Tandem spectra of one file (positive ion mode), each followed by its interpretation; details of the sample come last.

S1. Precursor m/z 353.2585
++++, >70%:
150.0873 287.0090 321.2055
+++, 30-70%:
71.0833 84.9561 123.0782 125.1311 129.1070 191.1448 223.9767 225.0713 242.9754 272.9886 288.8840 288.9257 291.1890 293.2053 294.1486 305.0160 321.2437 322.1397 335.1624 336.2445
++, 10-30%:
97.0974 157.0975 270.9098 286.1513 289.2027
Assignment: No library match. No formula scored well. It comes off at 909 s.

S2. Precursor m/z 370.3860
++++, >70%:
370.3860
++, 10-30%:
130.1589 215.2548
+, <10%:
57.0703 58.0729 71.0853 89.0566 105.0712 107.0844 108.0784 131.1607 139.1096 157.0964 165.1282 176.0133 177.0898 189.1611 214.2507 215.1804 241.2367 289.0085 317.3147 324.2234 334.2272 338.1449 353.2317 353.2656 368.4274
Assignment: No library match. No formula scored well. It comes off at 910 s.

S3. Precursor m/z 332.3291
++++, >70%:
119.0851 [C9H11+] 332.3290 [C23H42N+ (precursor)]
+++, 30-70%:
212.2359 [C14H30N+]
++, 10-30%:
58.0642 [C3H8N+] 135.0800 214.2463 223.0608 256.9946
+, <10%:
57.0712 80.9452 82.9444 93.0677 95.0849 [C7H11+] 107.0842 [C8H11+] 123.1141 135.1152 153.1266 175.1451 184.0657 192.0990 217.9717 224.0641 237.1159 276.0044 281.0446 285.1309 285.9864 301.1527
Assignment: Likely Benzyl-dimethyl-tetradecylammonium, CCCCCCCCCCCCCC[N+](C)(C)Cc1ccccc1 or a close isomer (C23H42N, [M]+). It comes off at 910 s.
Structure candidates for C23H42N [M]+, most likely first: Benzyl-dimethyl-tetradecylammonium, CCCCCCCCCCCCCC[N+](C)(C)Cc1ccccc1, p=0.10; dodecyl-[(3-ethylphenyl)methyl]-dimethylazanium, CCCCCCCCCCCC[N+](C)(C)Cc1cccc(CC)c1, p=0.10; dodecyl-[(4-ethylphenyl)methyl]-dimethylazanium, CCCCCCCCCCCC[N+](C)(C)Cc1ccc(CC)cc1, p=0.05; none of these, p=0.75

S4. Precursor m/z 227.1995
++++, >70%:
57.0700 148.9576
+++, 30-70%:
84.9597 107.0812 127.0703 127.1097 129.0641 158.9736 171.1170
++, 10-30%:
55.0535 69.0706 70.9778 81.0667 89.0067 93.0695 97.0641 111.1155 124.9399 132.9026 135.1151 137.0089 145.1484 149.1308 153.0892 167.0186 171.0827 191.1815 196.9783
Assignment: Tentative composition C14H27O2+. Some main peaks are unassigned, so the spectrum may be mixed. It comes off at 915 s.

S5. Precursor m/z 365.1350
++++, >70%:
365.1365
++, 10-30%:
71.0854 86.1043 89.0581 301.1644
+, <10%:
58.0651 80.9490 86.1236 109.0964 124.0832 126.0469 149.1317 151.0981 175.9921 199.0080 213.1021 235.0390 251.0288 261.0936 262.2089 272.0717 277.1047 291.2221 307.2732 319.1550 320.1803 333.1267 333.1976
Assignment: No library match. No formula scored well. It comes off at 915 s.

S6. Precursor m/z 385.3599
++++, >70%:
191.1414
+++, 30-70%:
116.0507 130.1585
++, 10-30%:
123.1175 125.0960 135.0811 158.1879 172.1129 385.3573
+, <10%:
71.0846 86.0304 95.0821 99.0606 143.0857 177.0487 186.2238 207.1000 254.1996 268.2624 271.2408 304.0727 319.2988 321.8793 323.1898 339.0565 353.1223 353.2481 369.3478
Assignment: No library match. No formula scored well. It comes off at 917 s.

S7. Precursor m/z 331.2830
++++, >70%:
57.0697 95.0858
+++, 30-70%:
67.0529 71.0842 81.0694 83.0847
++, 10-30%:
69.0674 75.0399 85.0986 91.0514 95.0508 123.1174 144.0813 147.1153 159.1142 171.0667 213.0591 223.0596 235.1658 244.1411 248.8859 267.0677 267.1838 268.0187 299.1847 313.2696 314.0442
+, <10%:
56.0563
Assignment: The ion is C19H39O4+. It comes off at 920 s.

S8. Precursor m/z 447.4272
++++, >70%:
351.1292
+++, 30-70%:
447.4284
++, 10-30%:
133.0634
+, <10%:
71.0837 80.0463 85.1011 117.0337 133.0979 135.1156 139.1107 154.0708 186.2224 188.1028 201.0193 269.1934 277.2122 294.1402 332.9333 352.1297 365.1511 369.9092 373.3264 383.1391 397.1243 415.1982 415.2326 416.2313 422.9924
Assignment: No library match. No formula scored well. It comes off at 921 s.

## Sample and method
Organism or sample type: Mus musculus
Instrument: 6545 Q-TOF LC/MS
Latitude and longitude as deposited: 40.00 N, 83.02 W
Material: bronchoalveolar lavage fluid
Extract: chloroform-methanol-water (1:3:1)
Treatment: untreated
Health: healthy
Dataset: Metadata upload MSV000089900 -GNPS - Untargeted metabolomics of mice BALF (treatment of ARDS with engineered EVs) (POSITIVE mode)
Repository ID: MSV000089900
